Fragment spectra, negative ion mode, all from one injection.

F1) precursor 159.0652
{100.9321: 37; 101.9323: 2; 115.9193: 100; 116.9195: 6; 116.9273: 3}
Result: Likely inorganic or metal-containing ion. The spectrum may be mixed. It comes off at 1684 s. Collision energy 21.5.

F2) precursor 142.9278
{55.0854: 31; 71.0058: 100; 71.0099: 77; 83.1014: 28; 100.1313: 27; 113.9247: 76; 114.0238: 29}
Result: Likely inorganic or metal-containing ion. This scan alone may not settle the call. The spectrum may be mixed. It comes off at 1686 s. Collision energy 21.5.

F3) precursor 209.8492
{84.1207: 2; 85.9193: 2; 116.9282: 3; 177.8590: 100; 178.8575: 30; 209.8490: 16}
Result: Likely inorganic or metal-containing ion. This scan alone may not settle the call. It comes off at 1685 s. Collision energy 21.5.

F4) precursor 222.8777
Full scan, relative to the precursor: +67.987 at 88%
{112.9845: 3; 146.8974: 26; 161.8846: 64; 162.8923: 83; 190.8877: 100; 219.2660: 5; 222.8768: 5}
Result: Likely inorganic or metal-containing ion. It comes off at 1686 s. Collision energy 21.5.

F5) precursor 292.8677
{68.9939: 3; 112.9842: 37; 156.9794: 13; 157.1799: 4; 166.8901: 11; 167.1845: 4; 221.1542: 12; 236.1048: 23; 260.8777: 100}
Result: Likely inorganic or metal-containing ion. The spectrum may be mixed. It comes off at 1685 s. Collision energy 21.5.

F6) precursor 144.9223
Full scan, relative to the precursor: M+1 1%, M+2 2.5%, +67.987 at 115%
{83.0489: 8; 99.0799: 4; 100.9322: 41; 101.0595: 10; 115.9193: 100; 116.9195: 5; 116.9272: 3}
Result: Likely inorganic or metal-containing ion. It comes off at 1686 s. Collision energy 21.5.

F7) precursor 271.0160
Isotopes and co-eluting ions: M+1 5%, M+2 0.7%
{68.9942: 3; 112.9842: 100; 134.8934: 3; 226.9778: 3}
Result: Likely inorganic or metal-containing ion. It comes off at 1685 s. Collision energy 21.5.

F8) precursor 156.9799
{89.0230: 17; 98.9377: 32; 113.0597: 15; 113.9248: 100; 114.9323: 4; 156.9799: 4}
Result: Likely inorganic or metal-containing ion. It comes off at 1684 s. Collision energy 21.5.

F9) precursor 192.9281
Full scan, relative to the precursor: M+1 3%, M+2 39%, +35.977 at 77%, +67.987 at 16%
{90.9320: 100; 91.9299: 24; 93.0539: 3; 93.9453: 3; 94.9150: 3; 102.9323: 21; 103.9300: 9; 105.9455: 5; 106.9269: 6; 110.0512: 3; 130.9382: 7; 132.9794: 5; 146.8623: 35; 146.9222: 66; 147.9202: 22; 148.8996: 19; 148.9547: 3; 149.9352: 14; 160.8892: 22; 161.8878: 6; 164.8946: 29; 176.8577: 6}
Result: Likely inorganic or metal-containing ion. It comes off at 1685 s. Collision energy 21.5.

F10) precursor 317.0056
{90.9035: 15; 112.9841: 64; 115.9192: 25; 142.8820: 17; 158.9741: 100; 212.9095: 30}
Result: Likely inorganic or metal-containing ion. It comes off at 1685 s. Collision energy 21.5.

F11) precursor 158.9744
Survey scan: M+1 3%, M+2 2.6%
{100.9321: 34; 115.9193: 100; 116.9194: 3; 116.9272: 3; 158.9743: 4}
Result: Likely inorganic or metal-containing ion. It comes off at 1686 s. Collision energy 21.5.

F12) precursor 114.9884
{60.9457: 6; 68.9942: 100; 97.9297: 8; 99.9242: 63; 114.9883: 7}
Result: Likely inorganic or metal-containing ion. This scan alone may not settle the call. The spectrum may be mixed. It comes off at 1685 s. Collision energy 21.5.

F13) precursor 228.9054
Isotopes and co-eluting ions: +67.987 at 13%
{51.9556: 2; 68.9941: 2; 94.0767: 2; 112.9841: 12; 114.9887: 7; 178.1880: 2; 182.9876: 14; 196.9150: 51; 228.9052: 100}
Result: Likely inorganic or metal-containing ion. It comes off at 1685 s. Collision energy 21.5.

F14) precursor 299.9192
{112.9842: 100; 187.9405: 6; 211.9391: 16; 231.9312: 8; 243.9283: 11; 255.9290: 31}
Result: Likely inorganic or metal-containing ion. It comes off at 1684 s. Collision energy 21.5.

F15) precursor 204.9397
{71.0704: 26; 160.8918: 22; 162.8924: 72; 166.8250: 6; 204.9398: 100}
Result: Likely inorganic or metal-containing ion. It comes off at 1684 s. Collision energy 21.5.

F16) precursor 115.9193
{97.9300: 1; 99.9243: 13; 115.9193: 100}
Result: Likely inorganic or metal-containing ion. This scan alone may not settle the call. It comes off at 1686 s. Collision energy 21.5.

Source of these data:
Species: Solanum lycopersicum
MS platform: Thermo Q Exactive Plus Orbitrap
This injection: treatment: hypoxia (48 h waterlogging); strain: Moneymaker; method: C30 reversed phase, negative mode; material: roots; extract: isopropanol/chloroform/methanol lipid extraction; chromatography: Reversed phase; Thermo Accucore C30 (150 x 2.1mm,2.6um)
Project: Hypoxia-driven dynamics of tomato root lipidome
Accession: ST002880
